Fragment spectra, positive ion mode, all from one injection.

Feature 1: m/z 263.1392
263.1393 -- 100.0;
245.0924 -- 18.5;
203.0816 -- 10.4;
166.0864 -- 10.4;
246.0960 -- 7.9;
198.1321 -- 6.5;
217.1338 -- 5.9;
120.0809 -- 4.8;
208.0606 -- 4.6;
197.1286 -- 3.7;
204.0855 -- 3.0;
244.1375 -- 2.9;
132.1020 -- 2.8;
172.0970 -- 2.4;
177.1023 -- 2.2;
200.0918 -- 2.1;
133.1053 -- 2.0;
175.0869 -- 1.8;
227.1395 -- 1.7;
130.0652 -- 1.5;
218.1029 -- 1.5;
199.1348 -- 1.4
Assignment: Ion formula probably C14H19N2O3+. Retention time: 1.3 min.

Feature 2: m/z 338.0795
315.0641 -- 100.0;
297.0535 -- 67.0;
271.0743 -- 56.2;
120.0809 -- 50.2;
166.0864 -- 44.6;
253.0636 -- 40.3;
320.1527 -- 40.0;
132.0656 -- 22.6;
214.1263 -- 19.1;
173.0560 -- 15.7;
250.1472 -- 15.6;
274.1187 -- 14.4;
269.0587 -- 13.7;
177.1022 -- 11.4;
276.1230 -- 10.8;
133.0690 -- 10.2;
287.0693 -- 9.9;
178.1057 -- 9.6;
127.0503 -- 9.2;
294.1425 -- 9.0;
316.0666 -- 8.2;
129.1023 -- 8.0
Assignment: By mass alone: 173.0560 C6H9N2O4+, 132.0656 C5H10NO3+, 127.0503 C5H7N2O2+. Retention time: 1.5 min.

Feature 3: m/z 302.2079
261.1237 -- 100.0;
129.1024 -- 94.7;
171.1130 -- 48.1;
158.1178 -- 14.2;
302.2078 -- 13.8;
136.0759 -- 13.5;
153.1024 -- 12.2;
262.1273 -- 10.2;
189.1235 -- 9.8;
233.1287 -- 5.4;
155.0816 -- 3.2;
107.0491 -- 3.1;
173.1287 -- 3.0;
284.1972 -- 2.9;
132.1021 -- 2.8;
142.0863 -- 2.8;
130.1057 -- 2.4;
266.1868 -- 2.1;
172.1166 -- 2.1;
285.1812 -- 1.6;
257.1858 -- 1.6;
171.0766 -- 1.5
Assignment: The ion is C14H28N3O4+. Likely class: Carboxylic acids and derivatives. (p = 0.99). Retention time: 1.4 min.
Annotated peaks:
- 302.2078: C14H28N3O4+ (precursor)
- 189.1235: C8H17N2O3+ (C6H11NO lost)
- 171.1130: C8H15N2O2+ (C6H13NO2 lost)
- 158.1178: C8H16NO2+ (C6H12N2O2 lost)
- 153.1024: C8H13N2O+ (C6H15NO3 lost)
- 136.0759: C8H10NO+ (C6H18N2O3 lost)

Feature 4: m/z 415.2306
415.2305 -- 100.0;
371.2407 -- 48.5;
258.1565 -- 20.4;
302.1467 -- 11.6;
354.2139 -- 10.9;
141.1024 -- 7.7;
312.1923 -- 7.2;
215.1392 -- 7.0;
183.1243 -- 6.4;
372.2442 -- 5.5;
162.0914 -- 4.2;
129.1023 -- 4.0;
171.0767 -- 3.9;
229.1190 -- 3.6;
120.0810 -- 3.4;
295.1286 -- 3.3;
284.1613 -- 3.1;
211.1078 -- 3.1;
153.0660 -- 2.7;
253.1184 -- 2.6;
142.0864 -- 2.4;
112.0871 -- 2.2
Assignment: Neutral losses: CO2 to 371.2407. By mass alone: 171.0767 C7H11N2O3+, 153.0660 C7H9N2O2+, 142.0864 C7H12NO2+, 141.1024 C7H13N2O+. Candidate ion formulas, none certain: C17H31N6O6+ 0.48. Retention time: 1.3 min.

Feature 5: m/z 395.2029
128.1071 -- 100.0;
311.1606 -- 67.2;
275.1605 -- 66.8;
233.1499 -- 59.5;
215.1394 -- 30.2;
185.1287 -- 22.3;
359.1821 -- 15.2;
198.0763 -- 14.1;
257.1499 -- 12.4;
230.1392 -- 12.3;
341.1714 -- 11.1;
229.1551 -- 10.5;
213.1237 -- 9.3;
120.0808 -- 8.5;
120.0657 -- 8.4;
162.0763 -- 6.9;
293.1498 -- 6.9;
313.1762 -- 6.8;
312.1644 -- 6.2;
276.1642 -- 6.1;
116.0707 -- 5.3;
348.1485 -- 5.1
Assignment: Ion formula probably C16H31N2O9+. Another ion of the same compound would help confirm this. (p = 0.80). Retention time: 1.3 min.
Annotated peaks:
- 359.1821: C16H27N2O7+ (2 H2O lost)
- 341.1714: C16H25N2O6+ (3 H2O lost)
- 313.1762: C15H25N2O5+ (CH6O4 lost)
- 311.1606: C15H23N2O5+ (CH8O4 lost)
- 293.1498: C15H21N2O4+ (CH10O5 lost)
- 275.1605: C12H23N2O5+ (C4H8O4 lost)
- 257.1499: C12H21N2O4+ (C4H10O5 lost)
- 233.1499: C10H21N2O4+ (C6H10O5 lost)
- 230.1392: C11H20NO4+ (C5H11NO5 lost)
- 229.1551: C11H21N2O3+ (C5H10O6 lost)
- 215.1394: C10H19N2O3+ (C6H12O6 lost)
- 213.1237: C10H17N2O3+ (C6H14O6 lost)
- 198.0763: C9H12NO4+ (C7H19NO5 lost)
- 185.1287: C9H17N2O2+
- 162.0763: C6H12NO4+
- 128.1071: C7H14NO+
- 116.0707: C5H10NO2+

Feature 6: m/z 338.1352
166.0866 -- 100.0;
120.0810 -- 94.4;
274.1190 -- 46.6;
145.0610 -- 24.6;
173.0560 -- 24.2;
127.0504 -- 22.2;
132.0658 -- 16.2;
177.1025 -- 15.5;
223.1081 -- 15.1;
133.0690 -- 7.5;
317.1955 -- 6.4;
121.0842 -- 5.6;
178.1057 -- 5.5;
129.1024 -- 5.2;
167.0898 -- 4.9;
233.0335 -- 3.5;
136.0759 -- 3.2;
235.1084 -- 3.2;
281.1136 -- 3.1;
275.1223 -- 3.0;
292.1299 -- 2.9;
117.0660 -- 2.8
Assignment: Tentatively Asp-Gly-Phe, NC(CC(=O)O)C(=O)NCC(=O)NC(Cc1ccccc1)C(=O)O or a related isomer (C15H19N3O6, [M+H]+). (p = 0.63). Retention time: 1.5 min.
Ranked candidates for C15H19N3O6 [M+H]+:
- Asp-Gly-Phe, NC(CC(=O)O)C(=O)NCC(=O)NC(Cc1ccccc1)C(=O)O 0.63
- none of these 0.37
Annotated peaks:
- 274.1190: C14H16N3O3+ (CH2O2 + H2O lost)
- 223.1081: C11H15N2O3+ (C4H5NO3 lost)
- 177.1025: C10H13N2O+ (C5H7NO5 lost)
- 173.0560: C6H9N2O4+ (C9H11NO2 lost)
- 166.0866: C9H12NO2+ (C6H8N2O4 lost)
- 145.0610: C5H9N2O3+ (C10H11NO3 lost)
- 132.0658: C5H10NO3+
- 127.0504: C5H7N2O2+

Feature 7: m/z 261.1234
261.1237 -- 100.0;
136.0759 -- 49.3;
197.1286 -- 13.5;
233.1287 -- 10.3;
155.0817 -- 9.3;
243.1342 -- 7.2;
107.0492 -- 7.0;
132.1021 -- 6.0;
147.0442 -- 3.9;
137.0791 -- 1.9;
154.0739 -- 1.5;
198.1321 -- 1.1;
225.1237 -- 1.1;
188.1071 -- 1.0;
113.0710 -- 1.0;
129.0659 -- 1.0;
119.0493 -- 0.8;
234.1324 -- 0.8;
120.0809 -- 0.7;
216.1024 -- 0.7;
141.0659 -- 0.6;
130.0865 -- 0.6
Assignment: [M+H]+ of C14H16N2O3; probably cyclo(tyrosyl-prolyl), O=C1NC(Cc2ccc(O)cc2)C(=O)N2CCCC12 or a near isomer. Likely class: Carboxylic acids and derivatives. (p = 0.82). Retention time: 1.6 min.
Ranked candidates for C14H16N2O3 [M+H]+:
- cyclo(tyrosyl-prolyl), O=C1NC(Cc2ccc(O)cc2)C(=O)N2CCCC12 0.82
- none of these 0.18
Annotated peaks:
- 261.1237: C14H17N2O3+ (precursor)
- 233.1287: C13H17N2O2+ (CO lost)
- 155.0817: C7H11N2O2+ (C7H6O lost)
- 147.0442: C9H7O2+ (C5H10N2O lost)
- 136.0759: C8H10NO+ (C6H7NO2 lost)
- 107.0492: C7H7O+ (C7H10N2O2 lost)

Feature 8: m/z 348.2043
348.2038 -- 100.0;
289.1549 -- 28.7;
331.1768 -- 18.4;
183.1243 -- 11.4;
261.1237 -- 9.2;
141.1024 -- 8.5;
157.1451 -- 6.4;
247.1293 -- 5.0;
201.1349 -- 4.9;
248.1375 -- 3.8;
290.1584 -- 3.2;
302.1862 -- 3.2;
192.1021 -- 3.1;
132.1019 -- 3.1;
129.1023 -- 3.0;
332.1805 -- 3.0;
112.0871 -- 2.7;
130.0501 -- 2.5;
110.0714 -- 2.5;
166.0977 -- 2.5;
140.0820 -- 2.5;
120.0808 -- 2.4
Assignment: Neutral losses: NH3 to 331.1768. Candidate ion formulas, none certain: C17H26N5O3+ 0.54. The first would be C17H25N5O3 as [M+H]+. If C17H26N5O3+: peaks explained: 331.1768 C17H23N4O3+, 289.1549 C16H21N2O3+, 261.1237 C14H17N2O3+, 201.1349 C8H17N4O2+, 192.1021 C11H14NO2+, 183.1243 C8H15N4O+, 166.0977 C8H12N3O+, 157.1451 C7H17N4+, 141.1024 C7H13N2O+, 140.0820 C6H10N3O+, 132.1019 C6H14NO2+, 130.0501 C5H8NO3+, 112.0871 C5H10N3+, 110.0714 C5H8N3+. Retention time: 1.5 min.

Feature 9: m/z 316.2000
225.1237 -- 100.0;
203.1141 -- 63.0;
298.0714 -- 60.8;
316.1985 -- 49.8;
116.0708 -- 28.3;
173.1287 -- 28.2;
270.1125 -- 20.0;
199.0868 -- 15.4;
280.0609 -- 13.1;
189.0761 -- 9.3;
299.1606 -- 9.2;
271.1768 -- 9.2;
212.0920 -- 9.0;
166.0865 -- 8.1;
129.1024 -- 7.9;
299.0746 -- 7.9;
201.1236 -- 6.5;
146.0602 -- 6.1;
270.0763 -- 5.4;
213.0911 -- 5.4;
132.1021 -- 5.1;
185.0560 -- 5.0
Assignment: By mass alone: 173.1287 C8H17N2O2+, 132.1021 C6H14NO2+, 116.0708 C5H10NO2+. Retention time: 1.5 min.

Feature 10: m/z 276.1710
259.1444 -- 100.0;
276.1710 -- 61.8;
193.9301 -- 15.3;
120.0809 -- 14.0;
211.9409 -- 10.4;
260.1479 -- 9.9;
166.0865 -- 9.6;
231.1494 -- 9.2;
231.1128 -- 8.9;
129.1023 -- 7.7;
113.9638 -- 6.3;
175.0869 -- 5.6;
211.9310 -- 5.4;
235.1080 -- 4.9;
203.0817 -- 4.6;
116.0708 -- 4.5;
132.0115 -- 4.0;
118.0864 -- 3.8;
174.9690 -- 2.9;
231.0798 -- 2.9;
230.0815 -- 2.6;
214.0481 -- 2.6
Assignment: Ion formula probably C15H22N3O2+. (p = 0.61). Retention time: 1.1 min.
Ranked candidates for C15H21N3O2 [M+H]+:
- 3-(4-aminobutyl)-6-benzylpiperazine-2,5-dione, NCCCCC1NC(=O)C(Cc2ccccc2)NC1=O 0.28
- none of these 0.72
Annotated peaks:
- 276.1710: C15H22N3O2+ (precursor)
- 259.1444: C15H19N2O2+ (NH3 lost)
- 231.1494: C14H19N2O+ (CH3NO lost)
- 231.1128: C13H15N2O2+ (C2H7N lost)
- 203.0817: C11H11N2O2+ (C4H11N lost)
- 175.0869: C10H11N2O+ (C5H11NO lost)
- 166.0865: C9H12NO2+ (C6H10N2 lost)
- 116.0708: C5H10NO2+ (C10H12N2 lost)

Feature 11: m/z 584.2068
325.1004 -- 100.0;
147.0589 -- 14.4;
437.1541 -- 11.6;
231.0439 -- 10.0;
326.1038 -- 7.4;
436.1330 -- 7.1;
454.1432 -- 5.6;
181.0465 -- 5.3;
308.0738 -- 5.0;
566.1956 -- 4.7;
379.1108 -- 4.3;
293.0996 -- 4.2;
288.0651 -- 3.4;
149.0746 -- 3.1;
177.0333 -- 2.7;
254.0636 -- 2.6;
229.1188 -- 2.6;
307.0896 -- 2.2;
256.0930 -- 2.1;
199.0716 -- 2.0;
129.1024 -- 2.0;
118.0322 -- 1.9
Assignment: Ion formula probably C21H38N5O10S2+. (p = 0.52). Retention time: 1.5 min.
Annotated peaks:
- 566.1956: C21H36N5O9S2+ (H2O lost)
- 454.1432: C15H28N5O7S2+ (C6H10O3 lost)
- 436.1330: C15H26N5O6S2+ (C6H12O4 lost)
- 147.0589: C5H11N2OS+

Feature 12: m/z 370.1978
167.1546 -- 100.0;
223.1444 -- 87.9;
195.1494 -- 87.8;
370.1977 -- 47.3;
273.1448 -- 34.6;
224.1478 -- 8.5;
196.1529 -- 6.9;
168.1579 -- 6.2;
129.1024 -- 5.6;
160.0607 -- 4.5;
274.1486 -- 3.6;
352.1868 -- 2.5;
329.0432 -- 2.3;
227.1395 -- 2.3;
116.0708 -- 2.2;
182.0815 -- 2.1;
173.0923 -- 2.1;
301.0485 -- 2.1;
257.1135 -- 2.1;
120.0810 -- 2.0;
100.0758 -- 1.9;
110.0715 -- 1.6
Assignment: Ion C17H28N3O6+, likely [M+H]+ of C17H27N3O6; structure open. (p = 0.89). Retention time: 1.4 min.
Annotated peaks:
- 370.1977: C17H28N3O6+ (precursor)
- 273.1448: C12H21N2O5+ (C5H7NO lost)
- 223.1444: C12H19N2O2+ (C5H9NO4 lost)
- 195.1494: C11H19N2O+ (C6H9NO5 lost)
- 167.1546: C10H19N2+
- 160.0607: C6H10NO4+

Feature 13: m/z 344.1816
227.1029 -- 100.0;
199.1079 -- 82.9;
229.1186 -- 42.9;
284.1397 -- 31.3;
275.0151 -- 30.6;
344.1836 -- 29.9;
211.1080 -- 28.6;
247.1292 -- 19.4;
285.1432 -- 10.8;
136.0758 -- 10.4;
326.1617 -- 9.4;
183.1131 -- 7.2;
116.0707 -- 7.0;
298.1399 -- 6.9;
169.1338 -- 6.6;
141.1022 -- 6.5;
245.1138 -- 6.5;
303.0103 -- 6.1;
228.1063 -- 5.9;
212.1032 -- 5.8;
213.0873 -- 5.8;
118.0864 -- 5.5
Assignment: Tentatively Pro-Glu-Val, CC(C)C(NC(=O)C(CCC(=O)O)NC(=O)C1CCCN1)C(=O)O or a related isomer (C15H25N3O6, [M+H]+). (p = 0.50). Retention time: 1.1 min.
Annotated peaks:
- 344.1836: C15H26N3O6+ (precursor)
- 298.1399: C13H20N3O5+ (C2H6O lost)
- 247.1292: C10H19N2O5+ (C5H7NO lost)
- 245.1138: C10H17N2O5+ (C5H9NO lost)
- 229.1186: C10H17N2O4+ (C5H9NO2 lost)
- 227.1029: C10H15N2O4+ (C5H11NO2 lost)
- 213.0873: C9H13N2O4+ (C6H13NO2 lost)
- 212.1032: C9H14N3O3+ (C6H12O3 lost)
- 211.1080: C10H15N2O3+ (C5H11NO3 lost)
- 199.1079: C9H15N2O3+ (C6H11NO3 lost)
- 183.1131: C9H15N2O2+ (C6H11NO4 lost)
- 169.1338: C9H17N2O+ (C6H9NO5 lost)
- 141.1022: C7H13N2O+
- 136.0758: C8H10NO+
- 118.0864: C5H12NO2+
- 116.0707: C5H10NO2+

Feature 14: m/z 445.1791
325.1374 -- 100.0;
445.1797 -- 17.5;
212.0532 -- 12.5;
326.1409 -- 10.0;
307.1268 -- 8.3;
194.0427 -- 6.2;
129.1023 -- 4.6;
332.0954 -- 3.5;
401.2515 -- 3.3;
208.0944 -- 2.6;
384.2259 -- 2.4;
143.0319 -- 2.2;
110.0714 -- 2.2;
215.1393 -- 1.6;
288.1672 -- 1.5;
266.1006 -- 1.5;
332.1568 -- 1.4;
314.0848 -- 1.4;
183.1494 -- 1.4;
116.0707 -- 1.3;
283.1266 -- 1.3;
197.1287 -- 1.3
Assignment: Candidate ion formulas, none certain: C17H30N2NaO10+ 0.32. Retention time: 1.7 min.

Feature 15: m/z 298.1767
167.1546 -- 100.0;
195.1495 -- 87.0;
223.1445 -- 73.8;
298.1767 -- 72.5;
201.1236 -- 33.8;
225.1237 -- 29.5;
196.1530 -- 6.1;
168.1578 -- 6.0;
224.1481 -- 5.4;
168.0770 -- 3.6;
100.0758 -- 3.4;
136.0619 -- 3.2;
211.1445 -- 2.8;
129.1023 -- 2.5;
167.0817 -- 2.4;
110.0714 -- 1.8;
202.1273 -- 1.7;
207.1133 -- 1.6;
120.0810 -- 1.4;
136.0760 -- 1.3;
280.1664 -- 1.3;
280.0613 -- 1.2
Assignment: Ion formula probably C14H24N3O4+. (p = 0.52). Retention time: 1.5 min.
Annotated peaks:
- 298.1767: C14H24N3O4+ (precursor)
- 225.1237: C11H17N2O3+ (C3H7NO lost)
- 223.1445: C12H19N2O2+ (C2H5NO2 lost)
- 201.1236: C9H17N2O3+ (C5H7NO lost)
- 195.1495: C11H19N2O+ (C3H5NO3 lost)
- 167.1546: C10H19N2+ (C4H5NO4 lost)

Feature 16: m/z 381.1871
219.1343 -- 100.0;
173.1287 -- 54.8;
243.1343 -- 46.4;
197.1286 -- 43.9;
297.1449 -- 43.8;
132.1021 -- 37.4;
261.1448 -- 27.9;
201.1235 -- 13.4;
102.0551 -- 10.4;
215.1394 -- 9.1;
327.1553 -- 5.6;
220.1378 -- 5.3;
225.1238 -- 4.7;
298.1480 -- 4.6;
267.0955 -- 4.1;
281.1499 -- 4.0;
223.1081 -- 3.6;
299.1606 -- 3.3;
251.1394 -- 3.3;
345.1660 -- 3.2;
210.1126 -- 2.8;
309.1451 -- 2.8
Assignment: Ion C15H29N2O9+, likely [M+H]+ of C15H28N2O9; structure open. Likely class: Carboxylic acids and derivatives. (p = 0.90). Retention time: 1.3 min.
Annotated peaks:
- 327.1553: C15H23N2O6+ (3 H2O lost)
- 297.1449: C14H21N2O5+ (CH8O4 lost)
- 281.1499: C14H21N2O4+ (CH8O5 lost)
- 261.1448: C11H21N2O5+ (C4H8O4 lost)
- 243.1343: C11H19N2O4+ (C4H10O5 lost)
- 219.1343: C9H19N2O4+ (C6H10O5 lost)
- 215.1394: C10H19N2O3+ (C5H10O6 lost)
- 201.1235: C9H17N2O3+ (C6H12O6 lost)
- 197.1286: C10H17N2O2+ (C5H12O7 lost)
- 173.1287: C8H17N2O2+
- 132.1021: C6H14NO2+
- 102.0551: C4H8NO2+

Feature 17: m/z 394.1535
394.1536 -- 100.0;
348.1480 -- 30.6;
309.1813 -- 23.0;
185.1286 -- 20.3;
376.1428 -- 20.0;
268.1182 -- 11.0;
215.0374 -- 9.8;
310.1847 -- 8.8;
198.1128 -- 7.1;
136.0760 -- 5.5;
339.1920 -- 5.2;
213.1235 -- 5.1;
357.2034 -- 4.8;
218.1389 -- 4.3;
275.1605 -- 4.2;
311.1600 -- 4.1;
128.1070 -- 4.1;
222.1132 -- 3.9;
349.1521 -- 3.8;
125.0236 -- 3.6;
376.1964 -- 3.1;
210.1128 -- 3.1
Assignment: Neutral losses: H2O to 376.1428, CH2O2 to 348.1480. By mass alone: 136.0760 C8H10NO+, 128.1070 C7H14NO+, 125.0236 C6H5O3+. Retention time: 1.2 min.

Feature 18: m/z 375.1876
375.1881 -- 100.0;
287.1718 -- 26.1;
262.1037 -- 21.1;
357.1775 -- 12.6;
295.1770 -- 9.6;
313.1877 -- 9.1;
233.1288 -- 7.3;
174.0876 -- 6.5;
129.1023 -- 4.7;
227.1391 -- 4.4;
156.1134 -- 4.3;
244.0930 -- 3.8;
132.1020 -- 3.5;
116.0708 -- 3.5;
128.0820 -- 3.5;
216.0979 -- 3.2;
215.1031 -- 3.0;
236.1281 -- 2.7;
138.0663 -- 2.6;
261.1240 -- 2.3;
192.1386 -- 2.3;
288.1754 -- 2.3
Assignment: Ion formula probably C15H27N4O7+. (p = 0.64). Retention time: 1.7 min.
Annotated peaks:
- 375.1881: C15H27N4O7+ (precursor)
- 357.1775: C15H25N4O6+ (H2O lost)
- 313.1877: C14H25N4O4+ (CH2O3 lost)
- 295.1770: C14H23N4O3+ (CH4O4 lost)
- 287.1718: C12H23N4O4+ (C3H4O3 lost)
- 262.1037: C9H16N3O6+ (C6H11NO lost)
- 261.1240: C14H17N2O3+ (CH10N2O4 lost)
- 244.0930: C9H14N3O5+ (C6H13NO2 lost)
- 236.1281: C13H18NO3+ (C2H9N3O4 lost)
- 233.1288: C13H17N2O2+ (C2H10N2O5 lost)
- 227.1391: C11H19N2O3+ (C4H8N2O4 lost)
- 216.0979: C8H14N3O4+ (C7H13NO3 lost)
- 215.1031: C9H15N2O4+ (C6H12N2O3 lost)
- 192.1386: C12H18NO+ (C3H9N3O6 lost)
- 174.0876: C6H12N3O3+
- 156.1134: C7H14N3O+
- 138.0663: C6H8N3O+
- 132.1020: C6H14NO2+
- 128.0820: C5H10N3O+
- 116.0708: C5H10NO2+

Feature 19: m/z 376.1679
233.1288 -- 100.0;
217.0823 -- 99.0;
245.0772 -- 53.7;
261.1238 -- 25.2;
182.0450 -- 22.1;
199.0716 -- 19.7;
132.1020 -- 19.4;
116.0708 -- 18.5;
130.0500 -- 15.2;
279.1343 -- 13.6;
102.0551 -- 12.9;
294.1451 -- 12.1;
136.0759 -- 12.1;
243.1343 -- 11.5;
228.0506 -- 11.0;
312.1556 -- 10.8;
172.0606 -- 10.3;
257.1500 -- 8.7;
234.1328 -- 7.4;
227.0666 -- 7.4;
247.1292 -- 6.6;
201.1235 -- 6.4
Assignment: By mass alone: 172.0606 C7H10NO4+, 136.0759 C8H10NO+, 132.1020 C6H14NO2+, 130.0500 C5H8NO3+, 116.0708 C5H10NO2+, 102.0551 C4H8NO2+. Retention time: 1.3 min.

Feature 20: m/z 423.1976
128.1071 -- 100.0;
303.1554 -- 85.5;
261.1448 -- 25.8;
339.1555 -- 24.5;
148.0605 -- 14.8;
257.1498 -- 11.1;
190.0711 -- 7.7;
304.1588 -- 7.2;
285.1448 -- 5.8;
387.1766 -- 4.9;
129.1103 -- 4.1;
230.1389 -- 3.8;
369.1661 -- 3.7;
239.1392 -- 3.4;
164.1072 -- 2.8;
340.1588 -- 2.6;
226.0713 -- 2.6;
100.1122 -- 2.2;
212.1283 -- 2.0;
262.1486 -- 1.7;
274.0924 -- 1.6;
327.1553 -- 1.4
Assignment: Tentatively N-Fructosyl isoleucylglutamate, CCC(C)C(NCC1(O)OCC(O)C(O)C1O)C(=O)NC(CCC(=O)O)C(=O)O or a related isomer (C17H30N2O10, [M+H]+). (p = 0.52). Retention time: 1.0 min.
Annotated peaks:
- 387.1766: C17H27N2O8+ (2 H2O lost)
- 339.1555: C16H23N2O6+ (CH8O4 lost)
- 303.1554: C13H23N2O6+ (C4H8O4 lost)
- 285.1448: C13H21N2O5+ (C4H10O5 lost)
- 261.1448: C11H21N2O5+ (C6H10O5 lost)
- 257.1498: C12H21N2O4+ (C5H10O6 lost)
- 190.0711: C7H12NO5+
- 148.0605: C5H10NO4+
- 128.1071: C7H14NO+

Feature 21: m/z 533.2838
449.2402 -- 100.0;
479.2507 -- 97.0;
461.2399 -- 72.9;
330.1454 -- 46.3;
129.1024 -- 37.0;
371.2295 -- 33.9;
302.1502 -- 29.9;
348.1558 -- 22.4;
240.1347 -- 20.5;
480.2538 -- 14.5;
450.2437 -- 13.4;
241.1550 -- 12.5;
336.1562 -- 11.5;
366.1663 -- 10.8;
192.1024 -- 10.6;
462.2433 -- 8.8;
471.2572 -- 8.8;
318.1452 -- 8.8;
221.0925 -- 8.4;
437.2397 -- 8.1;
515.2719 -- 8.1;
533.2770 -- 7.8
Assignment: No confident match or formula. Retention time: 1.6 min.

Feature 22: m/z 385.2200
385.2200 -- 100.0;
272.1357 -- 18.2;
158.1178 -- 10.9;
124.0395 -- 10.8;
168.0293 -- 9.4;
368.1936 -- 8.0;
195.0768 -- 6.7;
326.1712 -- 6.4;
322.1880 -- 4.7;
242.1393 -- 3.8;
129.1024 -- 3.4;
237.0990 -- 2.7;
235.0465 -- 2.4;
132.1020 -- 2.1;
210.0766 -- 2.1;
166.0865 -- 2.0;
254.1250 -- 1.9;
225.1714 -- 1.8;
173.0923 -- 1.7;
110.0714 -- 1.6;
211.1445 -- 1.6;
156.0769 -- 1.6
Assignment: Neutral losses: NH3 to 368.1936. By mass alone: 173.0923 C7H13N2O3+, 158.1178 C8H16NO2+, 156.0769 C6H10N3O2+, 132.1020 C6H14NO2+, 124.0395 C6H6NO2+, 110.0714 C5H8N3+. Retention time: 1.1 min.

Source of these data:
Sample origin: Lysinibacillus sp. BK089
Acquired on: Q Exactive
Extract: methanol-water (1:1)
Method: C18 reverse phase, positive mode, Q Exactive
Medium: R2A
Strain: Lysinibacillus sp. BK089
Material: culture supernatant
Study: Populus trees 153 microbial isolates
Keywords: Populus tree, Plant-microbiome
